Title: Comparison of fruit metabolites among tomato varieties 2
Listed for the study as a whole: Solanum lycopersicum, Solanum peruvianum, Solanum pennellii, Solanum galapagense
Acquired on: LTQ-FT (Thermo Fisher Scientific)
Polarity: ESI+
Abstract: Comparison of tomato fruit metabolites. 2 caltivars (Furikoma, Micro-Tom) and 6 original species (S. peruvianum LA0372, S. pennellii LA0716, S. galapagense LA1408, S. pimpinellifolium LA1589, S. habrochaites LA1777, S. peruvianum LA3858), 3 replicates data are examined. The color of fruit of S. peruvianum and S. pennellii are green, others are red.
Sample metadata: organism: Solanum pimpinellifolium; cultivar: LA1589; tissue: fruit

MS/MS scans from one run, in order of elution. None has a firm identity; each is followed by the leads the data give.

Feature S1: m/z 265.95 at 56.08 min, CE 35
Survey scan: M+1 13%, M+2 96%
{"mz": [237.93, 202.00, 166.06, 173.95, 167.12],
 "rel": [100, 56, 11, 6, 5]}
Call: Reads as inorganic or metal-containing ion. A better scan would help confirm this. Confidence 0.78.

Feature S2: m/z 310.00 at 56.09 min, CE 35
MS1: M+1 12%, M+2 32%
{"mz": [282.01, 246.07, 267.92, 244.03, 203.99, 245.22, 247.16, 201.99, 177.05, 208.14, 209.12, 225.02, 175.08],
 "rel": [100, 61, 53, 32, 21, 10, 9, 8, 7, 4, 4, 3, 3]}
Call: Reads as inorganic or metal-containing ion. A better scan would help confirm this. Confidence 0.78.

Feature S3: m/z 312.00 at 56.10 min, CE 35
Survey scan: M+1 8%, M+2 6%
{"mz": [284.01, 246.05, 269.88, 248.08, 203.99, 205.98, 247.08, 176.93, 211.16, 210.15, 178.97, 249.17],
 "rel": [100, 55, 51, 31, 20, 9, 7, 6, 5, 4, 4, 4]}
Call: Reads as inorganic or metal-containing ion. A better scan would help confirm this. Confidence 0.78.

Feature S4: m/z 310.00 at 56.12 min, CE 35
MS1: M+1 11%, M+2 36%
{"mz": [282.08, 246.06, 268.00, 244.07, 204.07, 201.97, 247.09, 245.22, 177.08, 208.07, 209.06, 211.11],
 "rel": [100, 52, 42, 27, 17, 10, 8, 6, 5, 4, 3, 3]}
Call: Reads as inorganic or metal-containing ion. A better scan would help confirm this. Confidence 0.78.

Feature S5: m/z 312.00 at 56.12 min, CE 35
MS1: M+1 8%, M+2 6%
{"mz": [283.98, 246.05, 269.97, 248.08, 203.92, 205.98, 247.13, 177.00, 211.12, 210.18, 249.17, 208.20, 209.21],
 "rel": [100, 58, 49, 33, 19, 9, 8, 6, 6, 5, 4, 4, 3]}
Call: Reads as inorganic or metal-containing ion. A better scan would help confirm this. Confidence 0.78.

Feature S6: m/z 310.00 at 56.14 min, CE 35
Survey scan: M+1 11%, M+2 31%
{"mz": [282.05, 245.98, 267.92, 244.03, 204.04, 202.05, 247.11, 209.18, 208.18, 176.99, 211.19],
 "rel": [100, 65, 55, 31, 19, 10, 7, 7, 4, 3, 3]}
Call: Reads as inorganic or metal-containing ion. A better scan would help confirm this. Confidence 0.78.

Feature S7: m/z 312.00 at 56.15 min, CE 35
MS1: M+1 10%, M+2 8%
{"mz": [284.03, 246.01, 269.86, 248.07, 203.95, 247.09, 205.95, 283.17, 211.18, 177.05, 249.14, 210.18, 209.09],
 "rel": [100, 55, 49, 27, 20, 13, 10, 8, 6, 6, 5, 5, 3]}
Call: Reads as inorganic or metal-containing ion. A better scan would help confirm this. Confidence 0.78.

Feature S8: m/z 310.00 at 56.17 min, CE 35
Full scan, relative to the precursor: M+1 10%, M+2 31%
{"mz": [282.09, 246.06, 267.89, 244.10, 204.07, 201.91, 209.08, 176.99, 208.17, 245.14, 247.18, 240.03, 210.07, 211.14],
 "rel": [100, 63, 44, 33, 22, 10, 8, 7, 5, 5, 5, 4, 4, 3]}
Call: Reads as inorganic or metal-containing ion. A better scan would help confirm this. Confidence 0.78.

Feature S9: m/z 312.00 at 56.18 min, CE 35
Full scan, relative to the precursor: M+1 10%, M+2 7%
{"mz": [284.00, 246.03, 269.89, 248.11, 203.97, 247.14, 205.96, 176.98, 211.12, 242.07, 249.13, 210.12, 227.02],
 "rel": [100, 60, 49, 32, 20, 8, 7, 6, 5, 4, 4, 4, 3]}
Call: Reads as inorganic or metal-containing ion. A better scan would help confirm this. Confidence 0.78.

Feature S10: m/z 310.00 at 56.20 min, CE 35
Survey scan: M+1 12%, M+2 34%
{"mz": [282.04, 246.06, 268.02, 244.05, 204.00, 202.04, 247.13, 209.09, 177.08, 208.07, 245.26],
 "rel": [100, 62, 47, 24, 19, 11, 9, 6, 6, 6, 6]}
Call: Reads as inorganic or metal-containing ion. A better scan would help confirm this. Confidence 0.78.

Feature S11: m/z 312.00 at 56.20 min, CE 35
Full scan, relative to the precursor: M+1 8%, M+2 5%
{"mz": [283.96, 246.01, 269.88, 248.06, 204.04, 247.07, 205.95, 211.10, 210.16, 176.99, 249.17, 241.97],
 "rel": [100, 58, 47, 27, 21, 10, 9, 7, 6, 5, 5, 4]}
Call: Reads as inorganic or metal-containing ion. A better scan would help confirm this. Confidence 0.78.

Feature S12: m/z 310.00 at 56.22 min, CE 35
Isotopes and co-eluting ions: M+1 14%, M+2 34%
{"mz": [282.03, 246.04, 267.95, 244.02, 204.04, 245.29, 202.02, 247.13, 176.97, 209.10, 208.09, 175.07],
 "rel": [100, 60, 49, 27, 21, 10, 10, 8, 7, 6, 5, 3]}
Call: Reads as inorganic or metal-containing ion. A better scan would help confirm this. Confidence 0.78.

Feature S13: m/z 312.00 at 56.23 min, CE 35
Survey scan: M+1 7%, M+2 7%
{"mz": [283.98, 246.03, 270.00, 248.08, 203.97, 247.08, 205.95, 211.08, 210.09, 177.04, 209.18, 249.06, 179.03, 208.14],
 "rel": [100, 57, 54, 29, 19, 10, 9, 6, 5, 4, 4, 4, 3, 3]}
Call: Reads as inorganic or metal-containing ion. A better scan would help confirm this. Confidence 0.78.

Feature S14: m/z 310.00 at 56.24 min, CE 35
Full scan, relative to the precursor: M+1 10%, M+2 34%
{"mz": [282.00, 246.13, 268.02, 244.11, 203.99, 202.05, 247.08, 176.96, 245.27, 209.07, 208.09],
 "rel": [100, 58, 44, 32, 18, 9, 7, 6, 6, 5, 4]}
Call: Reads as inorganic or metal-containing ion. A better scan would help confirm this. Confidence 0.78.

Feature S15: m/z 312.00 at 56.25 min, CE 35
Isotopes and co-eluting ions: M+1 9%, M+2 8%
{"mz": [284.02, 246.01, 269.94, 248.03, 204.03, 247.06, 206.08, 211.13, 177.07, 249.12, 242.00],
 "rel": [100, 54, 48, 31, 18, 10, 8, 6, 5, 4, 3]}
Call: Reads as inorganic or metal-containing ion. A better scan would help confirm this. Confidence 0.78.

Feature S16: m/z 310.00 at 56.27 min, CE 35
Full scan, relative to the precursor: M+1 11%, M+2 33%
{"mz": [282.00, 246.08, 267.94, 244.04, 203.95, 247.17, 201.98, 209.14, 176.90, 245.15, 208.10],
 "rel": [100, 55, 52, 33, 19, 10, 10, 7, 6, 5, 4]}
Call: Reads as inorganic or metal-containing ion. A better scan would help confirm this. Confidence 0.78.

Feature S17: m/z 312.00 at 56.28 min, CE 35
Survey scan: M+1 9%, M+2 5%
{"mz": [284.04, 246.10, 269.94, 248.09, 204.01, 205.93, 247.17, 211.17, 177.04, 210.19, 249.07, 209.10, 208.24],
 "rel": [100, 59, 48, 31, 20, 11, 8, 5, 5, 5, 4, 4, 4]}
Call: Reads as inorganic or metal-containing ion. A better scan would help confirm this. Confidence 0.78.

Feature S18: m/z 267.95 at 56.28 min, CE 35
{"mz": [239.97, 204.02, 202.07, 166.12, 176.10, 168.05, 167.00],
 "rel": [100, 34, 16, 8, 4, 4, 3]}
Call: Reads as inorganic or metal-containing ion. A better scan would help confirm this. Confidence 0.78.

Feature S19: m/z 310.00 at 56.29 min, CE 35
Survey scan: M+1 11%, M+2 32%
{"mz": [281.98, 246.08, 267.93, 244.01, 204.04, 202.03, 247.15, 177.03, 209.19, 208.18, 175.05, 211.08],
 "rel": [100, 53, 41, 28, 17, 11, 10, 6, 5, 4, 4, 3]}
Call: Reads as inorganic or metal-containing ion. A better scan would help confirm this. Confidence 0.78.

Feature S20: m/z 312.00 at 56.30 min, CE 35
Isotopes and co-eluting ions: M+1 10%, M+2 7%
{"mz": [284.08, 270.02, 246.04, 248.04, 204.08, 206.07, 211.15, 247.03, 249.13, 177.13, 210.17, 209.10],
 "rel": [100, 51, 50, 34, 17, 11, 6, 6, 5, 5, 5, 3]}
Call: Reads as inorganic or metal-containing ion. A better scan would help confirm this. Confidence 0.78.

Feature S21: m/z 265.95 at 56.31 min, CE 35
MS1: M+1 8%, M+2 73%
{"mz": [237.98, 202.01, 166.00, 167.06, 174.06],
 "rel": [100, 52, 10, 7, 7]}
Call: Reads as inorganic or metal-containing ion. A better scan would help confirm this. Confidence 0.78.

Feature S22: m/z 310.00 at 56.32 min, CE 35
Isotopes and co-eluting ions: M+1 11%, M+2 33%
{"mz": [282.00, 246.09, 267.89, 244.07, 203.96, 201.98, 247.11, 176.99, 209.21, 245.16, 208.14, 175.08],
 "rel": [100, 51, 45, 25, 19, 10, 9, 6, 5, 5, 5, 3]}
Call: Reads as inorganic or metal-containing ion. A better scan would help confirm this. Confidence 0.78.
